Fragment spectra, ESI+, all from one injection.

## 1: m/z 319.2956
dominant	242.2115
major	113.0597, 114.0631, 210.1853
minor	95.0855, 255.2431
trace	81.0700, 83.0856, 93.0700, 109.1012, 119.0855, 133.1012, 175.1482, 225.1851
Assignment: Ion formula probably C17H39N2O3+. Another ion of the same compound would help confirm this. Eluted at 9.4 min.
Assigned peaks: 95.0855 = C7H11+; 113.0597 = C6H9O2+; 242.2115 = C14H28NO2+ (C3H11NO lost); 255.2431 = C15H31N2O+ (C2H8O2 lost)

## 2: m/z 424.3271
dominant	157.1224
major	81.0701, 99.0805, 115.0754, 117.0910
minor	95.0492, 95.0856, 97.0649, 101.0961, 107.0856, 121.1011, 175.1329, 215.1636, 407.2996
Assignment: [M+NH4]+ of C21H42O7; a weak lead is C=CCOCC(C)OCC(C)OCC(C)OCC(C)OCC(C)OCC(C)O or something close to it. Class: Organooxygen compounds. Eluted at 9.3 min.
Ranked candidates for C21H42O7 [M+NH4]+: C=CCOCC(C)OCC(C)OCC(C)OCC(C)OCC(C)OCC(C)O (0.41); other (0.59)
Assigned peaks: 81.0701 = C6H9+; 95.0492 = C6H7O+; 95.0856 = C7H11+; 97.0649 = C6H9O+; 99.0805 = C6H11O+; 101.0961 = C6H13O+; 107.0856 = C8H11+; 115.0754 = C6H11O2+; 117.0910 = C6H13O2+; 121.1011 = C9H13+; 157.1224 = C9H17O2+; 175.1329 = C9H19O3+; 215.1636 = C12H23O3+; 407.2996 = C21H43O7+ (NH3 lost)

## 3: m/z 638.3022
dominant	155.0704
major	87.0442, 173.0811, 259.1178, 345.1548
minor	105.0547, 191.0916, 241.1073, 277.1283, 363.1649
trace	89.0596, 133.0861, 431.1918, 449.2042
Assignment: [M+NH4]+ of C28H44O15, probably CC(O)CC(=O)OC(C)CC(=O)OC(C)CC(=O)OC(C)CC(=O)OC(C)CC(=O)OC(C)CC(=O)OC(C)CC(=O)O. Class: Carboxylic acids and derivatives. Eluted at 9.0 min.
Ranked candidates for C28H44O15 [M+NH4]+: CC(O)CC(=O)OC(C)CC(=O)OC(C)CC(=O)OC(C)CC(=O)OC(C)CC(=O)OC(C)CC(=O)OC(C)CC(=O)O (0.75); other (0.25)
Assigned peaks: 87.0442 = C4H7O2+; 105.0547 = C4H9O3+; 155.0704 = C8H11O3+; 173.0811 = C8H13O4+; 191.0916 = C8H15O5+; 241.1073 = C12H17O5+; 259.1178 = C12H19O6+; 277.1283 = C12H21O7+; 345.1548 = C16H25O8+; 363.1649 = C16H27O9+

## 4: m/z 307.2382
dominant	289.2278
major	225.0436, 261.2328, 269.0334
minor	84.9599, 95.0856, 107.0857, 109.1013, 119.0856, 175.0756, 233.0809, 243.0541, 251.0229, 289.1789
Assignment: Neutral losses: H2O to 289.2278, CH2O2 to 261.2328. Low-mass fragments fit 119.0856 C9H11+, 109.1013 C8H13+, 95.0856 C7H11+. No formula scored well. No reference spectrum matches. Eluted at 9.1 min.

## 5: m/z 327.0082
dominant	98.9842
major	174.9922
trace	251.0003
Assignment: Ion formula probably C9H19Cl3O4P+. Eluted at 9.5 min.
Ranked candidates for C9H18Cl3O4P [M+H]+: Tris(2-chloropropyl) phosphate, CC(Cl)COP(=O)(OCC(C)Cl)OCC(C)Cl (0.39); Tris(1-chloro-2-propyl)phosphate, CC(CCl)OP(=O)(OC(C)CCl)OC(C)CCl (0.17); bis(1-chloropropan-2-yl) 2-chloropropyl phosphate, CC(Cl)COP(=O)(OC(C)CCl)OC(C)CCl (0.06); 1-chloropropan-2-yl bis(2-chloropropyl) phosphate, CC(Cl)COP(=O)(OCC(C)Cl)OC(C)CCl (0.04); Tris(3-chloropropyl) phosphate, O=P(OCCCCl)(OCCCCl)OCCCCl (0.04); other (0.30)

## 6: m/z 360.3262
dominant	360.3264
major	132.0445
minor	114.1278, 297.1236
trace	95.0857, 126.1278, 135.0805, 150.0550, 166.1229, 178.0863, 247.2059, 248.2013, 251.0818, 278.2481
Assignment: Ion formula probably C24H42NO+. Eluted at 9.6 min.

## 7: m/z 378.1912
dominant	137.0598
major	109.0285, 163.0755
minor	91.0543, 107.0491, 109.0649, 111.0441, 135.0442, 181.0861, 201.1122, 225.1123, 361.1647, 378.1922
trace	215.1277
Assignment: [M+NH4]+ of C20H24O6; best candidate, uncertain: Dibenzo-18-crown-6, c1ccc2c(c1)OCCOCCOc1ccccc1OCCOCCO2. Class: Organooxygen compounds. Eluted at 9.3 min.
Ranked candidates for C20H24O6 [M+NH4]+: Dibenzo-18-crown-6, c1ccc2c(c1)OCCOCCOc1ccccc1OCCOCCO2 (0.69); c1ccc2c(c1)OCCOCCOCCOc1ccccc1OCCO2 (0.07); other (0.24)
Assigned peaks: 91.0543 = C7H7+; 107.0491 = C7H7O+; 109.0285 = C6H5O2+; 109.0649 = C7H9O+; 111.0441 = C6H7O2+; 135.0442 = C8H7O2+; 137.0598 = C8H9O2+; 163.0755 = C10H11O2+; 181.0861 = C10H13O3+; 201.1122 = C10H17O4+; 225.1123 = C12H17O4+; 361.1647 = C20H25O6+ (NH3 lost); 378.1922 = C20H28NO6+ precursor

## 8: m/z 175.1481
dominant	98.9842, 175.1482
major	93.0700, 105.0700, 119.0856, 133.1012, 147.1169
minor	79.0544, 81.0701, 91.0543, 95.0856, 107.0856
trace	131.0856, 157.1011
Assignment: Ion formula C13H19+; adduct and structure open. Eluted at 9.4 min.
Ranked candidates for C13H20O [M+H-H2O]+: Ionone, CC(=O)C=CC1C(C)=CCCC1(C)C (0.10); 2,4,7-Tridecatrienal, CCCCCC=CCC=CC=CC=O (0.06); CCC=CC=CC=CC=CC(O)CC (in silico) (0.04); 6-prop-1-en-2-yl-2,3,4,4a,5,6,7,8-octahydronaphthalen-2-ol, C=C(C)C1CCC2=CC(O)CCC2C1 (0.04); C=CC=CCC(O)C=CC=CCCC (in silico) (0.03); other (0.73)
Assigned peaks: 79.0544 = C6H7+ (C7H12 lost); 81.0701 = C6H9+ (C7H10 lost); 91.0543 = C7H7+ (C6H12 lost); 93.0700 = C7H9+ (C6H10 lost); 95.0856 = C7H11+ (C6H8 lost); 105.0700 = C8H9+ (C5H10 lost); 107.0856 = C8H11+ (C5H8 lost); 119.0856 = C9H11+ (C4H8 lost); 133.1012 = C10H13+ (C3H6 lost); 147.1169 = C11H15+ (C2H4 lost); 175.1482 = C13H19+ precursor

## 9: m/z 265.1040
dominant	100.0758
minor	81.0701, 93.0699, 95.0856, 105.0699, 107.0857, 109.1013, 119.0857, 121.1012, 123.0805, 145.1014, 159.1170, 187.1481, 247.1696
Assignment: Low-mass fragments fit 123.0805 C8H11O+, 121.1012 C9H13+, 119.0857 C9H11+, 109.1013 C8H13+, 107.0857 C8H11+, 100.0758 C5H10NO+, 95.0856 C7H11+, 81.0701 C6H9+. Tentative formulas, best first: C10H21N2O2S2+, score 0.08. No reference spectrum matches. Eluted at 8.9 min.

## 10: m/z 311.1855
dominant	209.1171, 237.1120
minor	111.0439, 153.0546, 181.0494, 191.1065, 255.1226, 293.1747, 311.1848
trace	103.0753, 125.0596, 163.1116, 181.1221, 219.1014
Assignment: Ion C17H27O5+, likely [M+H]+ of C17H26O5; structure open. Eluted at 9.4 min.
Assigned peaks: 111.0439 = C6H7O2+; 153.0546 = C8H9O3+; 181.0494 = C9H9O4+; 191.1065 = C12H15O2+; 209.1171 = C12H17O3+; 237.1120 = C13H17O4+ (C4H10O lost); 255.1226 = C13H19O5+ (C4H8 lost); 293.1747 = C17H25O4+ (H2O lost); 311.1848 = C17H27O5+ precursor

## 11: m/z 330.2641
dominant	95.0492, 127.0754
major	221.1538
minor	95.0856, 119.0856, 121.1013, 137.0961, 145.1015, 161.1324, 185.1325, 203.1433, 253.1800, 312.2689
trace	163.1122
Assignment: Ion C18H36NO4+, likely [M+NH4]+ of C18H32O4; structure open. Eluted at 9.0 min.
Assigned peaks: 95.0492 = C6H7O+; 95.0856 = C7H11+; 119.0856 = C9H11+; 121.1013 = C9H13+; 127.0754 = C7H11O2+; 137.0961 = C9H13O+; 145.1015 = C11H13+; 161.1324 = C12H17+; 253.1800 = C15H25O3+ (C3H11NO lost)

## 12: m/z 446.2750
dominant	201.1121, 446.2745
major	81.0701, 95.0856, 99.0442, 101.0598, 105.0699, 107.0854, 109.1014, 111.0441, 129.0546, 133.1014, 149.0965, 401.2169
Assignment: Ion C22H40NO8+, likely [M+NH4]+ of C22H36O8; structure open. Eluted at 9.6 min.
Assigned peaks: 81.0701 = C6H9+; 95.0856 = C7H11+; 99.0442 = C5H7O2+; 101.0598 = C5H9O2+; 105.0699 = C8H9+; 107.0854 = C8H11+; 109.1014 = C8H13+; 111.0441 = C6H7O2+; 129.0546 = C6H9O3+; 133.1014 = C10H13+; 149.0965 = C10H13O+; 201.1121 = C10H17O4+; 401.2169 = C20H33O8+ (C2H7N lost); 446.2745 = C22H40NO8+ precursor

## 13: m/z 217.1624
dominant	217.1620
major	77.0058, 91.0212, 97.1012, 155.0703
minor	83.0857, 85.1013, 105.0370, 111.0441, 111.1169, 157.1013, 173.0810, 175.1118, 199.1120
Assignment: Ion C12H25OS+, likely [M+H]+ of C12H24OS; structure open. A better scan would help confirm this. Eluted at 8.9 min.
Assigned peaks: 77.0058 = C2H5OS+; 83.0857 = C6H11+; 85.1013 = C6H13+; 91.0212 = C3H7OS+; 97.1012 = C7H13+; 105.0370 = C4H9OS+; 111.1169 = C8H15+; 217.1620 = C12H25OS+ precursor

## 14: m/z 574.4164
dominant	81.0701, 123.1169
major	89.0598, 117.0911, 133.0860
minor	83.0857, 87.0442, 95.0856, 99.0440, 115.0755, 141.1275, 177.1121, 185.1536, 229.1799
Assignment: Ion formula probably C27H60NO11+. Eluted at 8.8 min.
Assigned peaks: 81.0701 = C6H9+; 83.0857 = C6H11+; 87.0442 = C4H7O2+; 89.0598 = C4H9O2+; 95.0856 = C7H11+; 99.0440 = C5H7O2+; 115.0755 = C6H11O2+; 117.0911 = C6H13O2+; 123.1169 = C9H15+; 133.0860 = C6H13O3+; 141.1275 = C9H17O+; 177.1121 = C8H17O4+; 185.1536 = C11H21O2+; 229.1799 = C13H25O3+

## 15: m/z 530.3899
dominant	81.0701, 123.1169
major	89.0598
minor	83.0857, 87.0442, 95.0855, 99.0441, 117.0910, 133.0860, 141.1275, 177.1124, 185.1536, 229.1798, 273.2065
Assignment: Ion C25H56NO10+, likely [M+NH4]+ of C25H52O10; structure open. Eluted at 8.8 min.
Assigned peaks: 81.0701 = C6H9+; 83.0857 = C6H11+; 87.0442 = C4H7O2+; 89.0598 = C4H9O2+; 95.0855 = C7H11+; 99.0441 = C5H7O2+; 117.0910 = C6H13O2+; 123.1169 = C9H15+; 133.0860 = C6H13O3+; 141.1275 = C9H17O+; 177.1124 = C8H17O4+; 185.1536 = C11H21O2+; 229.1798 = C13H25O3+; 273.2065 = C15H29O4+

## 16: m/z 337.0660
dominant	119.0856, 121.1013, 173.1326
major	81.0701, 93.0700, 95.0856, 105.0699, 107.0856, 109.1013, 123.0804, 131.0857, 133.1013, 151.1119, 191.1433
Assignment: Low-mass fragments fit 133.1013 C10H13+, 131.0857 C10H11+, 123.0804 C8H11O+, 121.1013 C9H13+, 119.0856 C9H11+, 109.1013 C8H13+, 107.0856 C8H11+, 105.0699 C8H9+, 95.0856 C7H11+, 93.0700 C7H9+, 81.0701 C6H9+. Tentative formulas, best first: C14H18BrN4O+, score 0.11. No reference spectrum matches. Eluted at 9.0 min.

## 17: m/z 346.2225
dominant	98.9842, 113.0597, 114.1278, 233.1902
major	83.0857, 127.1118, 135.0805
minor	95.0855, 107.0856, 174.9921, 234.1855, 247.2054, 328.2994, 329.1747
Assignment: Ion formula C17H32NO6+; adduct and structure open. A better scan would help confirm this. Eluted at 9.5 min.
Assigned peaks: 83.0857 = C6H11+; 95.0855 = C7H11+; 107.0856 = C8H11+; 113.0597 = C6H9O2+; 127.1118 = C8H15O+; 135.0805 = C9H11O+; 233.1902 = C16H25O+; 234.1855 = C15H24NO+

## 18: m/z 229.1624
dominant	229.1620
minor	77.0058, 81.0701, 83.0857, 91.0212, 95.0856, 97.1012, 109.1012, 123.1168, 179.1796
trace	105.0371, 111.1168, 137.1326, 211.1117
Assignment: Ion C13H25OS+, likely [M+H]+ of C13H24OS; structure open. Eluted at 9.3 min.
Assigned peaks: 77.0058 = C2H5OS+; 81.0701 = C6H9+; 83.0857 = C6H11+; 91.0212 = C3H7OS+; 95.0856 = C7H11+; 97.1012 = C7H13+; 105.0371 = C4H9OS+; 109.1012 = C8H13+; 111.1168 = C8H15+; 123.1168 = C9H15+; 137.1326 = C10H17+ (C3H8OS lost); 179.1796 = C13H23+ (H2OS lost); 229.1620 = C13H25OS+ precursor

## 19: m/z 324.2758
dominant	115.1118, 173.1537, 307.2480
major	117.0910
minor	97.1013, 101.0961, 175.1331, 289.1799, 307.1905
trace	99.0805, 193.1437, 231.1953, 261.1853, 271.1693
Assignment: Low-mass fragments fit 117.0910 C6H13O2+, 115.1118 C7H15O+, 101.0961 C6H13O+, 97.1013 C7H13+. No formula scored well. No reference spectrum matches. Eluted at 9.3 min.

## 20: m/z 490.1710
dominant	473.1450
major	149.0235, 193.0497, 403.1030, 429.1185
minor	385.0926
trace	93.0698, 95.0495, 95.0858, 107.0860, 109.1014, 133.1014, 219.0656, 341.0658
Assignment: [M+NH4]+ of C24H24O10; a weak lead is O=C1OCCOCCOC(=O)c2ccc(cc2)C(=O)OCCOCCOC(=O)c2ccc1cc2 or something close to it. Class: Carboxylic acids and derivatives. Eluted at 9.6 min.
Ranked candidates for C24H24O10 [M+NH4]+: O=C1OCCOCCOC(=O)c2ccc(cc2)C(=O)OCCOCCOC(=O)c2ccc1cc2 (0.18); O=C1OCCOCCOC(=O)c2cccc(c2)C(=O)OCCOCCOC(=O)c2cccc1c2 (0.04); other (0.78)
Assigned peaks: 149.0235 = C8H5O3+; 193.0497 = C10H9O4+; 385.0926 = C20H17O8+; 403.1030 = C20H19O9+ (C4H9NO lost); 429.1185 = C22H21O9+ (C2H7NO lost); 473.1450 = C24H25O10+ (NH3 lost)

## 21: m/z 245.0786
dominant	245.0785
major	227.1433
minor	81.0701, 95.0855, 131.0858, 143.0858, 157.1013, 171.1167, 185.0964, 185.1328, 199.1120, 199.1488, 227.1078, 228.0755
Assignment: Ion formula probably C12H14NaO4+. Eluted at 9.1 min.
Assigned peaks: 81.0701 = C6H9+; 95.0855 = C7H11+; 131.0858 = C10H11+; 143.0858 = C11H11+; 228.0755 = C12H13NaO3+•; 245.0785 = C12H14NaO4+ precursor

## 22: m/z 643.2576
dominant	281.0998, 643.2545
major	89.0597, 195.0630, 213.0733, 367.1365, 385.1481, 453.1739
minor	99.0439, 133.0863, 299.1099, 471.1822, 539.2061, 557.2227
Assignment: [M+Na]+ of C28H44O15; best candidate, uncertain: CC(O)CC(=O)OC(C)CC(=O)OC(C)CC(=O)OC(C)CC(=O)OC(C)CC(=O)OC(C)CC(=O)OC(C)CC(=O)O. Class: Carboxylic acids and derivatives. Eluted at 9.0 min.
Ranked candidates for C28H44O15 [M+Na]+: CC(O)CC(=O)OC(C)CC(=O)OC(C)CC(=O)OC(C)CC(=O)OC(C)CC(=O)OC(C)CC(=O)OC(C)CC(=O)O (0.51); other (0.49)
Assigned peaks: 89.0597 = C4H9O2+; 99.0439 = C5H7O2+; 133.0863 = C6H13O3+; 195.0630 = C8H12NaO4+; 213.0733 = C8H14NaO5+; 281.0998 = C12H18NaO6+; 299.1099 = C12H20NaO7+; 367.1365 = C16H24NaO8+; 385.1481 = C16H26NaO9+; 453.1739 = C20H30NaO10+; 557.2227 = C26H37O13+ (C2H7NaO2 lost); 643.2545 = C28H44NaO15+ precursor

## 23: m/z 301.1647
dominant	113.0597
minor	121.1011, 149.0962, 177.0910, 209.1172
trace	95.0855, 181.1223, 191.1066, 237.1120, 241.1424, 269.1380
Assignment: Ion C15H25O6+, likely [M+H]+ of C15H24O6; structure open. Eluted at 9.4 min.
Assigned peaks: 113.0597 = C6H9O2+; 121.1011 = C9H13+; 149.0962 = C10H13O+; 209.1172 = C12H17O3+ (C3H8O3 lost)

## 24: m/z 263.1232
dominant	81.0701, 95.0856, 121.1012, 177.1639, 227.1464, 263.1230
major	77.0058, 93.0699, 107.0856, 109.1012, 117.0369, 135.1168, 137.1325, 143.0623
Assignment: Ion formula probably C13H24ClOS+. Eluted at 8.9 min.
Assigned peaks: 77.0058 = C2H5OS+; 81.0701 = C6H9+; 93.0699 = C7H9+; 95.0856 = C7H11+; 107.0856 = C8H11+; 109.1012 = C8H13+; 117.0369 = C5H9OS+; 121.1012 = C9H13+; 135.1168 = C10H15+; 137.1325 = C10H17+; 143.0623 = C8H12Cl+; 177.1639 = C13H21+ (H3ClOS lost); 227.1464 = C13H23OS+ (HCl lost); 263.1230 = C13H24ClOS+ precursor

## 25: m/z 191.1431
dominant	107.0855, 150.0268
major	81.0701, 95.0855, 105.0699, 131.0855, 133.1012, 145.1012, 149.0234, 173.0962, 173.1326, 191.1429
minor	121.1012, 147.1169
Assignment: Ion formula C13H19O+; adduct and structure open. Eluted at 9.1 min.
Assigned peaks: 81.0701 = C6H9+; 95.0855 = C7H11+ (C6H8O lost); 105.0699 = C8H9+ (C5H10O lost); 107.0855 = C8H11+ (C5H8O lost); 121.1012 = C9H13+ (C4H6O lost); 131.0855 = C10H11+ (C3H8O lost); 133.1012 = C10H13+ (C3H6O lost); 145.1012 = C11H13+ (C2H6O lost); 147.1169 = C11H15+ (C2H4O lost); 173.1326 = C13H17+ (H2O lost); 191.1429 = C13H19O+ precursor

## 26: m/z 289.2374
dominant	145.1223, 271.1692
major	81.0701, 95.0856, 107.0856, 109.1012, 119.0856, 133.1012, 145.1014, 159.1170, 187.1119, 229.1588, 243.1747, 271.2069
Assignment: Ion formula probably C16H33O4+. A better scan would help confirm this. Eluted at 9.5 min.

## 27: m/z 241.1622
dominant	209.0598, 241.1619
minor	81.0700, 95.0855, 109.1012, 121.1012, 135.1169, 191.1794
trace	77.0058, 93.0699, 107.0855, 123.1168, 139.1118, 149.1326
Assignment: Ion formula probably C14H25OS+. A better scan would help confirm this. Eluted at 9.3 min.

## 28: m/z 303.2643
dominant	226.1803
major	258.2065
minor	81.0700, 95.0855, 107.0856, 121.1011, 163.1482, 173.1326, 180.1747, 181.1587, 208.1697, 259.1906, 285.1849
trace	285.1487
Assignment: Ion formula probably C16H35N2O3+. Eluted at 9.2 min.
Assigned peaks: 81.0700 = C6H9+; 95.0855 = C7H11+; 107.0856 = C8H11+; 121.1011 = C9H13+; 163.1482 = C12H19+; 208.1697 = C13H22NO+ (C3H13NO2 lost); 226.1803 = C13H24NO2+ (C3H11NO lost); 258.2065 = C14H28NO3+ (C2H7N lost)

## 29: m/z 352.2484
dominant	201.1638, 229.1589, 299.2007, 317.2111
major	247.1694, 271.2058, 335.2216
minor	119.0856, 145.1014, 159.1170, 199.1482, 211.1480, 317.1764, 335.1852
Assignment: Ion C20H34NO4+, likely [M+NH4]+ of C20H30O4; structure open. Eluted at 9.1 min.
Assigned peaks: 119.0856 = C9H11+; 145.1014 = C11H13+; 159.1170 = C12H15+; 201.1638 = C15H21+; 247.1694 = C16H23O2+; 271.2058 = C19H27O+ (CH7NO3 lost); 299.2007 = C20H27O2+ (2 H2O + NH3 lost); 317.2111 = C20H29O3+ (H2O + NH3 lost); 335.2216 = C20H31O4+ (NH3 lost)

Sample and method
Source given for the study: environmental samples
Instrument: Q Exactive
Study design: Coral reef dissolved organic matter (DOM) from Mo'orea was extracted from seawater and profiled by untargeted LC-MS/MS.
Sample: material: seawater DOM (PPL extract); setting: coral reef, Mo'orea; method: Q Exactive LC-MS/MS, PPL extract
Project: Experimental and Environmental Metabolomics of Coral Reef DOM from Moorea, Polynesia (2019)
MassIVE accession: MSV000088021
